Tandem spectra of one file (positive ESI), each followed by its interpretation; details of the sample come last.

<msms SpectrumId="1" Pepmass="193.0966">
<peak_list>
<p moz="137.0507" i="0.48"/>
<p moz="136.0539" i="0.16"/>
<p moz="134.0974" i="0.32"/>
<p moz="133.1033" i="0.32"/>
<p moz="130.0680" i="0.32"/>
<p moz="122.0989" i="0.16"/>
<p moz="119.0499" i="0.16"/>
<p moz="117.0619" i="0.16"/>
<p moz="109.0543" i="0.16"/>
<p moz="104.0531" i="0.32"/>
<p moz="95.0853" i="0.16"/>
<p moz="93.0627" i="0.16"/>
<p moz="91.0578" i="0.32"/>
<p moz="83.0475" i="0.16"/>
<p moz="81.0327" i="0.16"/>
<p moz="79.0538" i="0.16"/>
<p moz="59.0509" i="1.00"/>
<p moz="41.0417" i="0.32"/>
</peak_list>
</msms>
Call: By mass alone: 122.0989 C8H12N+, 59.0509 C3H7O+. Formula: undetermined. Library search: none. Retention time: 1.9 min.

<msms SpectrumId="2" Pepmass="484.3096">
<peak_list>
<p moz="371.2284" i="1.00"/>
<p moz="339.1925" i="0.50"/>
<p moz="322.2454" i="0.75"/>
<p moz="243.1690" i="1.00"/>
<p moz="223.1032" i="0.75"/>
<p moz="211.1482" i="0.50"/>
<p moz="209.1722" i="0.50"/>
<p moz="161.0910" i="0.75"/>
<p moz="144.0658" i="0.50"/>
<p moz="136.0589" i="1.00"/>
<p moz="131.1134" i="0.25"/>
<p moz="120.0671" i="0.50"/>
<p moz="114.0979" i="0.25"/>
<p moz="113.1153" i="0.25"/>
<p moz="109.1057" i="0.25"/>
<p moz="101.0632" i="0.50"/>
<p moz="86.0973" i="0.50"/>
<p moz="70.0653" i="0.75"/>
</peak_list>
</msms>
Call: By mass alone: 86.0973 C5H12N+, 70.0653 C4H8N+. Often a marker: 86.0973 (leucine or isoleucine immonium), 70.0653 (proline immonium); isomers are possible. Formula: undetermined. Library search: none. Retention time: 1.9 min.

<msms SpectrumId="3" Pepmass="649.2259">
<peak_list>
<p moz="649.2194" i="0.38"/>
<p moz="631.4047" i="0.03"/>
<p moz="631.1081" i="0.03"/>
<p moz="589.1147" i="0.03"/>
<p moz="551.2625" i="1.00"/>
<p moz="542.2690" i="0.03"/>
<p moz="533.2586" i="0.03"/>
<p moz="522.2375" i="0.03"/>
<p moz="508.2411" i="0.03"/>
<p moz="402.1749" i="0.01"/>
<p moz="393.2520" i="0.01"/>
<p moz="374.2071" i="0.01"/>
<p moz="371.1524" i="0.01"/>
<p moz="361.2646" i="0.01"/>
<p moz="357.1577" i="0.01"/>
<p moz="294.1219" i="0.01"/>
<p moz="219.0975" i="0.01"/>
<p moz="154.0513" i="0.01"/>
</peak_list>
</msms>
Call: Formula candidates: C27H41N2O14S+, score 0.08. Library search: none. Retention time: 1.9 min.

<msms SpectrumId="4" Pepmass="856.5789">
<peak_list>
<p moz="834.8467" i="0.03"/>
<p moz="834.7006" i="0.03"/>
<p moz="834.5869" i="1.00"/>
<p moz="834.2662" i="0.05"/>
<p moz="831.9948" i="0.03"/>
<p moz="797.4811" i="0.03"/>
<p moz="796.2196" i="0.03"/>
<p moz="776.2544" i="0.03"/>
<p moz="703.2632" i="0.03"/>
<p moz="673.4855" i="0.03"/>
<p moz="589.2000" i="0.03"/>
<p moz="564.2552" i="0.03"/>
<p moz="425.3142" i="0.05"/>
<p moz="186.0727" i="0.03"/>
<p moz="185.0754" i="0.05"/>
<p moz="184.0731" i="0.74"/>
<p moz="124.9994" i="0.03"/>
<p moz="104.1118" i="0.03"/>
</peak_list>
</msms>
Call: The ion is C48H84NNaO8P+. Another ion of the same compound would help confirm this. Retention time: 1.9 min.

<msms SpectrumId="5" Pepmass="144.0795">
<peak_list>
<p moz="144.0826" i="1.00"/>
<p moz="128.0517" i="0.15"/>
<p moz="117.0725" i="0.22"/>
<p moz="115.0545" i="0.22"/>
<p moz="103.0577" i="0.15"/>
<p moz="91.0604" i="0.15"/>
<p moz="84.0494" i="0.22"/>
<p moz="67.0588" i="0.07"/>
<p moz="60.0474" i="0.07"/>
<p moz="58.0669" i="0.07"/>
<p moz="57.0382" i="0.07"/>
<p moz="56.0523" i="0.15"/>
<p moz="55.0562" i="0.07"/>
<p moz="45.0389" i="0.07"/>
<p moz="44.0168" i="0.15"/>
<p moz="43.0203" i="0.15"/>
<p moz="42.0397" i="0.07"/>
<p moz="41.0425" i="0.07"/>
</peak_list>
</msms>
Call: Best ion formula, uncertain: C10H10N+. This spectrum alone may not be enough to confirm it. Retention time: 2.0 min.

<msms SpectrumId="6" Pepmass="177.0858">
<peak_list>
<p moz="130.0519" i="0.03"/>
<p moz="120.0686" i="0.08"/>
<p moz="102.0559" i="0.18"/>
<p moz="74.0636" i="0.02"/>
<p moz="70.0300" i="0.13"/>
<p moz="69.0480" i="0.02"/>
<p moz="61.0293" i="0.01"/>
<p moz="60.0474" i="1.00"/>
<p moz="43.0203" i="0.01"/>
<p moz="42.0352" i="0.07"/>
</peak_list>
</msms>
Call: Losses from the precursor: C2H5NO2 to 102.0559. Formula: undetermined. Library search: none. Retention time: 2.0 min.

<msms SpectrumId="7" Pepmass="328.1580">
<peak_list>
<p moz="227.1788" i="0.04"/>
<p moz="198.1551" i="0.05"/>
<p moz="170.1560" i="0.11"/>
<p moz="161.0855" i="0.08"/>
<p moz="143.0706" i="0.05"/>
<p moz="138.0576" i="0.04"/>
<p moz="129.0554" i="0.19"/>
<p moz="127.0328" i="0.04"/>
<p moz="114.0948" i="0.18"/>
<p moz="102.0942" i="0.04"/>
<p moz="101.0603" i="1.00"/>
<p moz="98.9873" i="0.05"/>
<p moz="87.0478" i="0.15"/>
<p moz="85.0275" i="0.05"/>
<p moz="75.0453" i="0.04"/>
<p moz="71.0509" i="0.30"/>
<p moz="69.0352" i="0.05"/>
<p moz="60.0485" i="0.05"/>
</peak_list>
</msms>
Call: By mass alone: 71.0509 C4H7O+, 69.0352 C4H5O+. Formula: undetermined. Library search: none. Retention time: 2.0 min.

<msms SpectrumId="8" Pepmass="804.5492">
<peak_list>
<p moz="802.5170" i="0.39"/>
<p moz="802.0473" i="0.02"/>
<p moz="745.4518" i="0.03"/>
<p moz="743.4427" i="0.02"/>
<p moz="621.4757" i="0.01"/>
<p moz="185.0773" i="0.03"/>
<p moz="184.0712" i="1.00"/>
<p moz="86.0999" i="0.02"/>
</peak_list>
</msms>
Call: Best ion formula, uncertain: C46H79NO8P+. This spectrum alone may not be enough to confirm it. Retention time: 2.0 min.

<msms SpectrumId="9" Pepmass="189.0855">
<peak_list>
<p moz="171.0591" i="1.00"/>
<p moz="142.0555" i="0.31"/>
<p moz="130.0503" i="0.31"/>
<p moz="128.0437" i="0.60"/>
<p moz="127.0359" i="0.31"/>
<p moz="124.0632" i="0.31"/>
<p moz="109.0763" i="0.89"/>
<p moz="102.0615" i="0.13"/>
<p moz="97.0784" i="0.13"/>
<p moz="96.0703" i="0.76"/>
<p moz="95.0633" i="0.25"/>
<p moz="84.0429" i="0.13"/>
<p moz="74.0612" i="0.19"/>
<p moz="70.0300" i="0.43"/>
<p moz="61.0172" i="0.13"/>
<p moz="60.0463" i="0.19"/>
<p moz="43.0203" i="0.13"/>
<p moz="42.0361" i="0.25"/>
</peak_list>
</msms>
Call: By mass alone: 74.0612 C3H8NO+, 60.0463 C2H6NO+. Formula: undetermined. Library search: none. Retention time: 2.0 min.

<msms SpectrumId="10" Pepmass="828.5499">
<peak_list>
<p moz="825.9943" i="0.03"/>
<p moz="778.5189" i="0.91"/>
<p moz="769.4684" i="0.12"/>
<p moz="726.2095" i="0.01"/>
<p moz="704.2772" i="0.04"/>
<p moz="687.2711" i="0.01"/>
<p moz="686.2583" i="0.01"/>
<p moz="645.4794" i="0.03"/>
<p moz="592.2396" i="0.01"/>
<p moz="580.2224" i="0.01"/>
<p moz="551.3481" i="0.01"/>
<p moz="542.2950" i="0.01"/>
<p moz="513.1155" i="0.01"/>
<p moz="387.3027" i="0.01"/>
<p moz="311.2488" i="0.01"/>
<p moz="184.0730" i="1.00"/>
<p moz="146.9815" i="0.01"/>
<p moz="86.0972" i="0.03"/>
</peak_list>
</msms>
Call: Best ion formula, uncertain: C48H79NO8P+. Retention time: 2.0 min.
Assigned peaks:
- m/z 778.5189 C47H73NO6P+ (CH6O2 lost)
- m/z 184.0730 C5H15NO4P+

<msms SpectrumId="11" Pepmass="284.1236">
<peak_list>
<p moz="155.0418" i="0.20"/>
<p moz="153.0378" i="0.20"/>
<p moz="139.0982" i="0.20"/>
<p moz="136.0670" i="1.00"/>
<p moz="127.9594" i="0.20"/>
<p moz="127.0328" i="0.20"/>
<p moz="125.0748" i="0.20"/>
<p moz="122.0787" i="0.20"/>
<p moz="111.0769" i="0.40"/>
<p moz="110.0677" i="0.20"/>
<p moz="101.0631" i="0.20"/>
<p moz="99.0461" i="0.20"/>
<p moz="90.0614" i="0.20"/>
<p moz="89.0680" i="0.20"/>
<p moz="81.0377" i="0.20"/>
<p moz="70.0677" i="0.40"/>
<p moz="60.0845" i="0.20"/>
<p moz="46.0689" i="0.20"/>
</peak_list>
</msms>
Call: By mass alone: 99.0461 C5H7O2+. Formula: undetermined. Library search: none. Retention time: 2.0 min.

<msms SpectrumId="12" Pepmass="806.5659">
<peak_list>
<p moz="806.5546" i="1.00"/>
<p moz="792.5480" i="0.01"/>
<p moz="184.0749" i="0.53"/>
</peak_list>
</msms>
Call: C46H81NO8P+; most likely C46H80NO8P as [M+H]+. No structure assigned. Likely class: Glycerophospholipids. A better scan would help confirm this. Retention time: 2.0 min.
Assigned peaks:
- m/z 184.0749 C5H15NO4P+

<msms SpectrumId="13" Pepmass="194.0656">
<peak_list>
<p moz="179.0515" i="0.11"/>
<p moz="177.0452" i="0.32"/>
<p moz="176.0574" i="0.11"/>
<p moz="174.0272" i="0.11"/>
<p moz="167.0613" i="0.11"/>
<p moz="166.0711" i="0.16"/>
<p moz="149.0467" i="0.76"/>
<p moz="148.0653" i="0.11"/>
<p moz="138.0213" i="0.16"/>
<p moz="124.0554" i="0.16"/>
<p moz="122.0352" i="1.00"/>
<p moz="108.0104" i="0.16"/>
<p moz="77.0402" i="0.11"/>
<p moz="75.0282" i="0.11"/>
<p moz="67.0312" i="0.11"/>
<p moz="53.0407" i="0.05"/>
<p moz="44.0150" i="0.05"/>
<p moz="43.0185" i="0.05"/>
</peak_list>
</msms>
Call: Best ion formula, uncertain: C7H8N5O2+. Retention time: 2.0 min.
Ranked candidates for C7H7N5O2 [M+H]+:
- 0.33 6-(hydroxymethyl)-2-imino-1H-pteridin-4-ol, N=c1nc(O)c2nc(CO)cnc2[nH]1
- 0.04 4-amino-6-methyl-3,8-dihydropteridine-2,7-dione, Cc1nc2c(N)[nH]c(=O)nc2[nH]c1=O
- 0.63 something else
Assigned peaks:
- m/z 176.0574 C7H6N5O+ (H2O lost)
- m/z 149.0467 C6H5N4O+ (CH3NO lost)
- m/z 122.0352 C5H4N3O+ (C2H4N2O lost)
- m/z 67.0312 C3H3N2+ (C4H5N3O2 lost)
- m/z 44.0150 CH2NO+ (C6H6N4O lost)
- m/z 43.0185 C2H3O+ (C5H5N5O lost)

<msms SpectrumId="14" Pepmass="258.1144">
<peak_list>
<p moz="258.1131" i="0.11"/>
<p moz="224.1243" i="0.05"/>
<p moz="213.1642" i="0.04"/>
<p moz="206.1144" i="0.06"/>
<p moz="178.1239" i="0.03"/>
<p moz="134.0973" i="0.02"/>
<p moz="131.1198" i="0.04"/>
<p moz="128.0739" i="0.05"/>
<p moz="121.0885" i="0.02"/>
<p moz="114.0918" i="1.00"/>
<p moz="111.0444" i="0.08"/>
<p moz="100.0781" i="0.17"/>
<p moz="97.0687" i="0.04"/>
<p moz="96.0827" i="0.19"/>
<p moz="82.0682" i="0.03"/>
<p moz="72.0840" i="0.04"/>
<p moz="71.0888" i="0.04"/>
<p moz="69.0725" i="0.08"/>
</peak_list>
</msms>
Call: Formula candidates: C12H20NO3S+, score 0.54. Top candidate: [M+H]+ of C12H19NO3S. Under C12H20NO3S+: fragments: 114.0918 C6H12NO+, 111.0444 C6H7O2+, 100.0781 C5H10NO+, 96.0827 C6H10N+. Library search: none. Retention time: 2.0 min.

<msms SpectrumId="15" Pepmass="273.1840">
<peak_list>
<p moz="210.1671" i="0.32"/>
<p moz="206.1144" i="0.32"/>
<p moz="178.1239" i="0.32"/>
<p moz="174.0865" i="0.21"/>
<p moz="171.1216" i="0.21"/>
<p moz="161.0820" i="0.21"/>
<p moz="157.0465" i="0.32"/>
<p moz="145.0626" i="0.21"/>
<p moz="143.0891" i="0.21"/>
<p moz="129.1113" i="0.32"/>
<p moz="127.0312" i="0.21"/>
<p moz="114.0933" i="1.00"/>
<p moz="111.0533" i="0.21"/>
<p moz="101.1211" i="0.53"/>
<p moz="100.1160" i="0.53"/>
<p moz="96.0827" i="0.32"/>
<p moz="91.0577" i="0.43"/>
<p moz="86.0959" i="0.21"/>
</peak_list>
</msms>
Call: By mass alone: 96.0827 C6H10N+, 86.0959 C5H12N+. Formula: undetermined. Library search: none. Retention time: 2.0 min.

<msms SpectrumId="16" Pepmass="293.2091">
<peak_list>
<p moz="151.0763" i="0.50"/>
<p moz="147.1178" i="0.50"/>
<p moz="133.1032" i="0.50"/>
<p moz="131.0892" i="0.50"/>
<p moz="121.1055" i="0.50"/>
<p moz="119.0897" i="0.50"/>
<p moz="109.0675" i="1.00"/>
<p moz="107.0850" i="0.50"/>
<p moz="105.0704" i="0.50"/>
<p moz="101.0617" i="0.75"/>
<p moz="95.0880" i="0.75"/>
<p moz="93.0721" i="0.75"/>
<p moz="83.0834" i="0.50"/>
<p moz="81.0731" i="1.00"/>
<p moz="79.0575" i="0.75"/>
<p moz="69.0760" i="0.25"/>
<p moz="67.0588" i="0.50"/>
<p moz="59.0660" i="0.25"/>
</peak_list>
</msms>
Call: The ion is C18H29O3+. Much of the strong signal is not assigned to this ion. Retention time: 2.0 min.

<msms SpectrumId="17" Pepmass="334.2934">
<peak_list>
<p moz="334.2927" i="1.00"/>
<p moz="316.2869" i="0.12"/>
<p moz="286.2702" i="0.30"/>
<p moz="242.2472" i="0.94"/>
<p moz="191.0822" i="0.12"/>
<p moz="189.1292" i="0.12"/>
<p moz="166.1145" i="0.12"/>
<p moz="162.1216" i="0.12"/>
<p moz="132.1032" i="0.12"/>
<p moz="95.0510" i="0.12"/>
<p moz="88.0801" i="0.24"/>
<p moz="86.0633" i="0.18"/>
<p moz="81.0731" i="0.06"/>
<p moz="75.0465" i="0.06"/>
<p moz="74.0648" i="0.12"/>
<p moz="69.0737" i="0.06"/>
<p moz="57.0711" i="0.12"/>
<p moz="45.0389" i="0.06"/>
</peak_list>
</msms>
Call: Losses from the precursor: H2O to 316.2869. By mass alone: 95.0510 C6H7O+, 57.0711 C4H9+. Formula: undetermined. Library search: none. Retention time: 2.0 min.

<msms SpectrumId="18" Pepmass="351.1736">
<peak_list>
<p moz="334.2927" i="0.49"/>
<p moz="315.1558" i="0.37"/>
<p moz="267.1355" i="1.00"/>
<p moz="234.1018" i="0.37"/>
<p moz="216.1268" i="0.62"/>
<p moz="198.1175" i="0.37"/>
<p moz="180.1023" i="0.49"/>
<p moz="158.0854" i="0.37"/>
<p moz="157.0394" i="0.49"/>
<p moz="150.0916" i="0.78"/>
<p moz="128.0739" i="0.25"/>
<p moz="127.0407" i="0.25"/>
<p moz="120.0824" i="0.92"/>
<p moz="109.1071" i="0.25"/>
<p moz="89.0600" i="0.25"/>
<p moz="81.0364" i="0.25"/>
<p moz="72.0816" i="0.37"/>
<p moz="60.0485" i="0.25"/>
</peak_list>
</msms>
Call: Losses from the precursor: 2 H2O to 315.1558. By mass alone: 120.0824 C8H10N+, 89.0600 C4H9O2+, 72.0816 C4H10N+. Often a marker: 120.0824 (phenylalanine immonium), 89.0600 (polyethylene glycol unit); isomers are possible. Formula candidates: C14H27N2O8+, score 0.10. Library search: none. Retention time: 2.0 min.

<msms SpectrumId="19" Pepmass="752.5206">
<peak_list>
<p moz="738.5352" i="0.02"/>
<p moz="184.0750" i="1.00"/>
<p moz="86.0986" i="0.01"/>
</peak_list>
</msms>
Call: C42H75NO8P+; most likely C42H74NO8P as [M+H]+. No structure assigned. Likely class: Glycerophospholipids. Retention time: 2.0 min.
Assigned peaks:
- m/z 184.0750 C5H15NO4P+

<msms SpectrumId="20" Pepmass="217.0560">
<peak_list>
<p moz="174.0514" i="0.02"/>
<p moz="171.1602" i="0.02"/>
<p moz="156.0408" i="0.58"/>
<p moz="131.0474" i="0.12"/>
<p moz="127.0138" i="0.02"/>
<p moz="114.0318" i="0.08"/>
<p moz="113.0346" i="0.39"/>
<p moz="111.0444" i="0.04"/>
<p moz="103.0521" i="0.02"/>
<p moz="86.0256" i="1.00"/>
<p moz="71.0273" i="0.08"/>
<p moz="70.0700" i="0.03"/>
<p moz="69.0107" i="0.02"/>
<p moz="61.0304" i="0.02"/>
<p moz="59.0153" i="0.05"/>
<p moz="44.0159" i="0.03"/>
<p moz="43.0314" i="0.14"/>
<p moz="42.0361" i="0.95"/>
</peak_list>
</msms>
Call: By mass alone: 113.0346 C4H5N2O2+. Formula: undetermined. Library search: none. Retention time: 2.0 min.

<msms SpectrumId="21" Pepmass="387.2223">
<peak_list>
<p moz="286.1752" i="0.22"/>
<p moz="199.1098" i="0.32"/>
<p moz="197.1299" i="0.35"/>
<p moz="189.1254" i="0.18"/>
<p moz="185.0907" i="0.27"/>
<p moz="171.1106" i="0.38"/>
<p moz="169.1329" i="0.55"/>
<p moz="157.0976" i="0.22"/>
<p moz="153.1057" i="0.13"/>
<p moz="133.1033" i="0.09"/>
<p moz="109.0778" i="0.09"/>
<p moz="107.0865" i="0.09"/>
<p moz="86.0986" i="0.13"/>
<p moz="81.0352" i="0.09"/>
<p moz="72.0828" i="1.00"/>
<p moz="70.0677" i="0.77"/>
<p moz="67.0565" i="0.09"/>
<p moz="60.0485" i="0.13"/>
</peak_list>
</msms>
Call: Best ion formula, uncertain: C17H31N4O6+. Retention time: 2.0 min.
Ranked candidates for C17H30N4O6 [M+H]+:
- 0.05 CC(NC(=O)C(NC(=O)C1CCCN1C(=O)C(N)C(C)O)C(C)C)C(=O)O (in silico)
- 0.05 CC(NC(=O)C(NC(=O)C1CCCN1C(=O)C(N)C(C)C)C(C)O)C(=O)O (in silico)
- 0.90 something else
Assigned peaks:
- m/z 199.1098 C9H15N2O3+ (C8H16N2O3 lost)
- m/z 197.1299 C10H17N2O2+ (C7H14N2O4 lost)
- m/z 189.1254 C8H17N2O3+ (C9H14N2O3 lost)
- m/z 157.0976 C7H13N2O2+
- m/z 133.1033 C10H13+
- m/z 109.0778 C6H9N2+
- m/z 107.0865 C8H11+
- m/z 86.0986 C5H12N+
- m/z 81.0352 C5H5O+
- m/z 72.0828 C4H10N+

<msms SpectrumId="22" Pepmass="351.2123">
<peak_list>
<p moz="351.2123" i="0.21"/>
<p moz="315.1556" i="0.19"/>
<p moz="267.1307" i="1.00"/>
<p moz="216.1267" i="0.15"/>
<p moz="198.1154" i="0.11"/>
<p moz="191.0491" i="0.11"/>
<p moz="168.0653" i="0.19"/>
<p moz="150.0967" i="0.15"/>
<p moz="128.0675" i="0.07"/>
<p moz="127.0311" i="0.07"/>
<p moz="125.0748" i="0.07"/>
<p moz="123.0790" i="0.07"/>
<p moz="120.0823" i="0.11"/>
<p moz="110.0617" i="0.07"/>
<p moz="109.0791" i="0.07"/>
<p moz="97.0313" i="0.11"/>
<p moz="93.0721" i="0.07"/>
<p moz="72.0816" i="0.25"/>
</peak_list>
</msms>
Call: By mass alone: 120.0823 C8H10N+, 93.0721 C7H9+, 72.0816 C4H10N+. Formula: undetermined. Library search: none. Retention time: 2.1 min.

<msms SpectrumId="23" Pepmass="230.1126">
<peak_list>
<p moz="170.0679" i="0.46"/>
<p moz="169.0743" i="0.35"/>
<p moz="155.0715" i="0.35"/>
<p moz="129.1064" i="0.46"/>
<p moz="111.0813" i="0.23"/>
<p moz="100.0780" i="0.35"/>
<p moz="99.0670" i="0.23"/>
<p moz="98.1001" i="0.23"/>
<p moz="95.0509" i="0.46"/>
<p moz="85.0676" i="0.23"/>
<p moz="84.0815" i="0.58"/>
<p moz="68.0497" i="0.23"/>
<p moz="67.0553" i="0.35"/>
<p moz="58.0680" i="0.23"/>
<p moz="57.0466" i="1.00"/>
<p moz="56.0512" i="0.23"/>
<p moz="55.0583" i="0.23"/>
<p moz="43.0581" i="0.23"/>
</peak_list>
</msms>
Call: By mass alone: 100.0780 C5H10NO+, 84.0815 C5H10N+, 67.0553 C5H7+, 57.0466 C2H5N2+, 56.0512 C3H6N+. Often a marker: 84.0815 (lysine or pipecolate immonium); isomers are possible. Formula: undetermined. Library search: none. Retention time: 2.1 min.

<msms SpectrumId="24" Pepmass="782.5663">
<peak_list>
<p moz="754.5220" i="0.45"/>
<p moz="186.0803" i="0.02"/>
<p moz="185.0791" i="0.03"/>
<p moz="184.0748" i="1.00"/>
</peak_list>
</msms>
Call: Likely the lipid PC 36:4 (C44H80NO8P, [M+H]+). Retention time: 2.1 min.
Assigned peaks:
- m/z 184.0748 C5H15NO4P+

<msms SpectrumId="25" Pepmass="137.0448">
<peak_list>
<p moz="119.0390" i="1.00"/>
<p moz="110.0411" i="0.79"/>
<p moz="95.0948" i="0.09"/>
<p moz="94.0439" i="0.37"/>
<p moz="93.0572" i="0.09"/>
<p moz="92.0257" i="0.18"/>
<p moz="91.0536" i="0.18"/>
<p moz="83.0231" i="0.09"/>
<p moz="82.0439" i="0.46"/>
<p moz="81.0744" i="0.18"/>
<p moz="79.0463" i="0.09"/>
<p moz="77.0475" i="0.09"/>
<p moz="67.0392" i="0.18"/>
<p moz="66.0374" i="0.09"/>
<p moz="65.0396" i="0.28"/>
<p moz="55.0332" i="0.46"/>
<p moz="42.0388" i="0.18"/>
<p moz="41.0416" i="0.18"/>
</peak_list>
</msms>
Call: Losses from the precursor: CH3NO to 92.0257. By mass alone: 83.0231 C3H3N2O+, 65.0396 C5H5+. Formula: undetermined. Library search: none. Retention time: 2.1 min.

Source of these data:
Source: Haliotis discus hannai
MS platform: ABI Sciex 5600 TripleTOF
Method: positive ion mode, HILIC
Treatment: 31 °C acute heat for 3 hours
Acclimation: 30 °C for 62 days
Material: hepatopancreas
Sample: heat exposure: group H exposure to 31°C for 3hours; chromatography: HILIC; Acquity UPLC BEH Amide (100 x 2.1mm, 1.7µm)
Project: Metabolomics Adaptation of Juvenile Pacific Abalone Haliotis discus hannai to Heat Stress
